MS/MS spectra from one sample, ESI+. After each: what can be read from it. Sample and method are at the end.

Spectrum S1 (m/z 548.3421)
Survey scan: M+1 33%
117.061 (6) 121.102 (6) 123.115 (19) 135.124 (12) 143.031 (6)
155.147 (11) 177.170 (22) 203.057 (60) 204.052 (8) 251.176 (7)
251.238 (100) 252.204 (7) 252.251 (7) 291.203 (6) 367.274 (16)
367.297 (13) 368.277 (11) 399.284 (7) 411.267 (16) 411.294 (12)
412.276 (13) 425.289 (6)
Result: Mass differences fit C6H12O6 to 368.277. By mass alone: 121.102 C9H13+. Formula: undetermined. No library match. RT = 143 s Energy setting: 20.

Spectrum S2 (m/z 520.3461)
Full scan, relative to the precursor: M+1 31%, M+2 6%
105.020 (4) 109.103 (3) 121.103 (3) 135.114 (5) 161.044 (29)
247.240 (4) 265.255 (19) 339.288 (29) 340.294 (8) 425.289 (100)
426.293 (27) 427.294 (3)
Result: Ion C26H50NO9+, likely [M+NH4]+ of C26H46O9; structure open. RT = 144 s Energy setting: 20.
Annotated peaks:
425.289: C24H41O6+ (C2H9NO3 lost)
339.288: C21H39O3+ (C5H11NO6 lost)
265.255: C18H33O+
247.240: C18H31+
161.044: C6H9O5+
105.020: C3H5O4+

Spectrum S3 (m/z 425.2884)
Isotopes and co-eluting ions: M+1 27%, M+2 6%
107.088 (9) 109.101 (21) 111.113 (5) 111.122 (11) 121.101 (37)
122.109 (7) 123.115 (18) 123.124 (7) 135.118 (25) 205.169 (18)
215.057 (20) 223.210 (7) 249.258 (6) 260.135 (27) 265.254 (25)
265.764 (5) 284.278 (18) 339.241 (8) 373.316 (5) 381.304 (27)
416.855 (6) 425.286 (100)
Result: Tentative composition C24H41O6+. A better scan would help confirm this. RT = 144 s Energy setting: 20.
Annotated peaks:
425.286: C24H41O6+ (precursor)
381.304: C23H41O4+ (CO2 lost)
265.254: C18H33O+ (C6H8O5 lost)
249.258: C18H33+ (C6H8O6 lost)
215.057: C9H11O6+
135.118: C10H15+
123.115: C9H15+
121.101: C9H13+
109.101: C8H13+

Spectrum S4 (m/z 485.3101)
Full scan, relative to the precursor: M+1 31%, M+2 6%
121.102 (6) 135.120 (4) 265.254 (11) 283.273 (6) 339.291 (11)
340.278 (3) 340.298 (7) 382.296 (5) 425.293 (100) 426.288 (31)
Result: Tentative composition C26H45O8+. RT = 144 s Energy setting: 20.
Annotated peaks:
425.293: C24H41O6+ (C2H4O2 lost)
339.291: C21H39O3+ (C5H6O5 lost)
265.254: C18H33O+
121.102: C9H13+

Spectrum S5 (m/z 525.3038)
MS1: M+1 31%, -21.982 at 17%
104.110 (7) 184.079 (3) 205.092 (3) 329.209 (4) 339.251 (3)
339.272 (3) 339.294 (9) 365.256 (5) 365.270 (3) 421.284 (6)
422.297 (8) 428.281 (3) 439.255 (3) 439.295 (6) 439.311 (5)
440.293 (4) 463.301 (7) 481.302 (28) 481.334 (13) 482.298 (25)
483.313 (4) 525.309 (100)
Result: Tentative composition C26H46NaO9+. This ion alone may not settle the call. RT = 144 s Energy setting: 20.

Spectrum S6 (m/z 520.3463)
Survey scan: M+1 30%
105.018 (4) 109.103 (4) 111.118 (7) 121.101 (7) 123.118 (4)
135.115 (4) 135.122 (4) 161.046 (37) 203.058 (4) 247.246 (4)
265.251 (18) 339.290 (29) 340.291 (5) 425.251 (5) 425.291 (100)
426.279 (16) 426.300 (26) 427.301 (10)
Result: Ion C26H50NO9+, likely [M+NH4]+ of C26H46O9; structure open. RT = 145 s Energy setting: 20.
Annotated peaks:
425.291: C24H41O6+ (C2H9NO3 lost)
425.251: C23H37O7+ (C3H13NO2 lost)
339.290: C21H39O3+ (C5H11NO6 lost)
265.251: C18H33O+
161.046: C6H9O5+
121.101: C9H13+
111.118: C8H15+

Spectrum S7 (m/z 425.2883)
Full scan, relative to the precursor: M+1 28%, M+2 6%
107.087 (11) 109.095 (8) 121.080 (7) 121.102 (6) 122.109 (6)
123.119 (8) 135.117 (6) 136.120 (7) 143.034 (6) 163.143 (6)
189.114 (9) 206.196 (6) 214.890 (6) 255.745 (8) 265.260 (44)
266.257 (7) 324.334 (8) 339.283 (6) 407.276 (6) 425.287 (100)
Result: Tentative composition C24H41O6+. A better scan would help confirm this. RT = 145 s Energy setting: 20.

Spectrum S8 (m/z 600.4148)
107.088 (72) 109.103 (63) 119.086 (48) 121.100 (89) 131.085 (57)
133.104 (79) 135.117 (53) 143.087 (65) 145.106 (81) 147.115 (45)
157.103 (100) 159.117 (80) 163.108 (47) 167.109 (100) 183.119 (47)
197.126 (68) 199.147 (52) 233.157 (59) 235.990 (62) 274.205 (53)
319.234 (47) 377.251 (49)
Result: By mass alone: 109.103 C8H13+. Formula: undetermined. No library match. RT = 145 s Energy setting: 20.

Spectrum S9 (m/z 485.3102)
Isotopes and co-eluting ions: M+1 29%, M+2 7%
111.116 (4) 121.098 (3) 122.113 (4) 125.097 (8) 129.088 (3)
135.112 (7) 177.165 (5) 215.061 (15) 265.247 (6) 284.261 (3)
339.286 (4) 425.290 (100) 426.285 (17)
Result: Tentative composition C26H45O8+. RT = 146 s Energy setting: 20.
Annotated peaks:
425.290: C24H41O6+ (C2H4O2 lost)
177.165: C13H21+
125.097: C8H13O+

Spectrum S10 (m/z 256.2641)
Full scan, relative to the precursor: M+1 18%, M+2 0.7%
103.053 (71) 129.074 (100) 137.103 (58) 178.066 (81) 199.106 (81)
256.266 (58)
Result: Tentative composition C16H34NO+. A better scan would help confirm this. Much of the strong signal is not assigned to this ion. RT = 146 s Energy setting: 20.

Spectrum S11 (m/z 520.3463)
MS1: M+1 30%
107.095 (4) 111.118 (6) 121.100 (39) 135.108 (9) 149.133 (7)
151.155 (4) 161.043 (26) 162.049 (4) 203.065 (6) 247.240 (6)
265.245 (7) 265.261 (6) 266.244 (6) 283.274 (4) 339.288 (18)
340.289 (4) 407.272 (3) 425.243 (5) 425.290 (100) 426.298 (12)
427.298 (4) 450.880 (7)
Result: Ion C26H50NO9+, likely [M+NH4]+ of C26H46O9; structure open. A better scan would help confirm this. RT = 146 s Energy setting: 20.
Annotated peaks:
425.290: C24H41O6+ (C2H9NO3 lost)
339.288: C21H39O3+ (C5H11NO6 lost)
247.240: C18H31+
161.043: C6H9O5+
149.133: C11H17+
121.100: C9H13+
111.118: C8H15+

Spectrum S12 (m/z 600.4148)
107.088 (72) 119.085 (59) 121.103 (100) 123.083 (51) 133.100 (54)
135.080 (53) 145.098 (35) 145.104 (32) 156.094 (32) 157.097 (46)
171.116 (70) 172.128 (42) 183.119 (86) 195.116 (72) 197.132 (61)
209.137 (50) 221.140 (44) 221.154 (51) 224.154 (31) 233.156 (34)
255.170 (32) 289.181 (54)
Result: By mass alone: 121.103 C9H13+. Formula: undetermined. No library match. RT = 146 s Energy setting: 20.

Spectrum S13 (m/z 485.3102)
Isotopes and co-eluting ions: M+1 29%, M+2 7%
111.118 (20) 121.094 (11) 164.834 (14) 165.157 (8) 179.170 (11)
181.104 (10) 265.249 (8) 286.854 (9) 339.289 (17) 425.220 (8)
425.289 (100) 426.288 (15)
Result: Mass differences fit C2H4O2 to 425.289. By mass alone: 111.118 C8H15+. Formula: undetermined. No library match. RT = 146 s Energy setting: 20.

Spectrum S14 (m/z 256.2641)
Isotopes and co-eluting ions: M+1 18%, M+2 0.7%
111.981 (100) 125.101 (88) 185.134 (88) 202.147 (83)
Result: Tentative composition C16H34NO+. Much of the strong signal is not assigned to this ion. RT = 147 s Energy setting: 20.

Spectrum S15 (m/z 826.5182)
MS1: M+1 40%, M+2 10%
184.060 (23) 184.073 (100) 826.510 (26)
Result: Tentative composition C44H77NO11P+. RT = 147 s Energy setting: 20.
Annotated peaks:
184.073: C5H15NO4P+
184.060: C8H10NO4+

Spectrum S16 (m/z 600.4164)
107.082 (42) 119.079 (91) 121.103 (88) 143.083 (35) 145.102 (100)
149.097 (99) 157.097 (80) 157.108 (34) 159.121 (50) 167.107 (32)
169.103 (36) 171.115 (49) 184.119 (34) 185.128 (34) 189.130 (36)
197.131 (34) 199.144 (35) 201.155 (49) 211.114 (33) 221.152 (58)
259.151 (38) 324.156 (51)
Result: By mass alone: 121.103 C9H13+. Formula: undetermined. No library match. RT = 147 s Energy setting: 20.

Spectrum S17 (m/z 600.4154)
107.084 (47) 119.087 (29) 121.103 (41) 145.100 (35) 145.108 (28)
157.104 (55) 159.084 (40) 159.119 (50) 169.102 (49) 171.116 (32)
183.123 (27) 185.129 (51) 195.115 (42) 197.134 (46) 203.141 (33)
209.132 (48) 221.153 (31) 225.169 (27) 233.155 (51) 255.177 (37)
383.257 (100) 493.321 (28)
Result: By mass alone: 121.103 C9H13+. Formula: undetermined. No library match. RT = 148 s Energy setting: 20.

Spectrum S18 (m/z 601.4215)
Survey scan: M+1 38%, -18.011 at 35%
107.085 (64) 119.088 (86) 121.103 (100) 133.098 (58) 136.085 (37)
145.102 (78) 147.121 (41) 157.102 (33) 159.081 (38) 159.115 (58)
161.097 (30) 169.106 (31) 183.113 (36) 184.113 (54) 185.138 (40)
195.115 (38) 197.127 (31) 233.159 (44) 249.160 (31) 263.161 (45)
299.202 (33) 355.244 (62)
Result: The ion is C40H57O4+. A better scan would help confirm this. Much of the strong signal is not assigned to this ion. RT = 149 s Energy setting: 20.

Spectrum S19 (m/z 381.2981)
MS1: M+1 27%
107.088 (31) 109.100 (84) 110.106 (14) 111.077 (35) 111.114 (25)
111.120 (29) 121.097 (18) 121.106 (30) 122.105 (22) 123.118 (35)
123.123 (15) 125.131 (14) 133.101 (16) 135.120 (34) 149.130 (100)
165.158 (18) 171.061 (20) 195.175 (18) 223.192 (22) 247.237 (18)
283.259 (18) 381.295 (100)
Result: By mass alone: 125.131 C9H17+, 123.118 C9H15+. Formula: undetermined. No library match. RT = 149 s Energy setting: 20.

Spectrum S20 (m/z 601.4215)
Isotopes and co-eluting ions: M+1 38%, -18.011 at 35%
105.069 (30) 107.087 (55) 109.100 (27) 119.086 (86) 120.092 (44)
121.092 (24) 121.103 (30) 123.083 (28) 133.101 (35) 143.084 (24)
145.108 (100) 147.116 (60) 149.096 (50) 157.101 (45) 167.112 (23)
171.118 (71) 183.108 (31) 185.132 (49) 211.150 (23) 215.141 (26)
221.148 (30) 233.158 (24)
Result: The ion is C40H57O4+. A better scan would help confirm this. RT = 150 s Energy setting: 20.
Structure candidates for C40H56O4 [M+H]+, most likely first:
9'-cis-neoxanthin, CC(C=C=C1C(C)(C)CC(O)CC1(C)O)=CC=CC(C)=CC=CC=C(C)C=CC=C(C)C=CC12OC1(C)CC(O)CC2(C)C: 9%
Nostoxanthin, CC(C=CC=C(C)C=CC1=C(C)CC(O)C(O)C1(C)C)=CC=CC=C(C)C=CC=C(C)C=CC1=C(C)CC(O)C(O)C1(C)C: 4%
not listed: 87%
Annotated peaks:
215.141: C15H19O+
211.150: C16H19+
185.132: C14H17+
171.118: C13H15+
157.101: C12H13+
149.096: C10H13O+
147.116: C11H15+
143.084: C11H11+
133.101: C10H13+
119.086: C9H11+
109.100: C8H13+
107.087: C8H11+
105.069: C8H9+

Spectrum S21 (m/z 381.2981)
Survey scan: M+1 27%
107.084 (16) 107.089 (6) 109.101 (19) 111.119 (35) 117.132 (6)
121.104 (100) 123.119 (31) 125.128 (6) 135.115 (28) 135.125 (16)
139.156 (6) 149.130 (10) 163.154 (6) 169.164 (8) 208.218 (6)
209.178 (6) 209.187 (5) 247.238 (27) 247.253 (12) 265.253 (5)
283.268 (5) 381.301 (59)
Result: Tentative composition C23H41O4+. A better scan would help confirm this. Much of the strong signal is not assigned to this ion. RT = 150 s Energy setting: 20.

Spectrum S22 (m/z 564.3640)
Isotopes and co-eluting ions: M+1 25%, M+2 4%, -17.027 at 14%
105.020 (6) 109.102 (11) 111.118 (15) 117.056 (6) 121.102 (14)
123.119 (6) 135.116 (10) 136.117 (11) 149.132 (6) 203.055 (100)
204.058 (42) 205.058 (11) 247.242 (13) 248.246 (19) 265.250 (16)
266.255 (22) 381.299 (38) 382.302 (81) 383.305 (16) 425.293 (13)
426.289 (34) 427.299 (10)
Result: Tentative composition C28H52NO10+. What was isolated is the M+2 isotope of that ion. RT = 151 s Energy setting: 20.

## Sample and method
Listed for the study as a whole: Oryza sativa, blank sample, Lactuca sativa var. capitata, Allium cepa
MS platform: Waters Xevo G2 Q-Tof
Sample: tissue: leaf, stem; organism: Sesamum indicum; growth med: soil (promix and vermiculite)
Title: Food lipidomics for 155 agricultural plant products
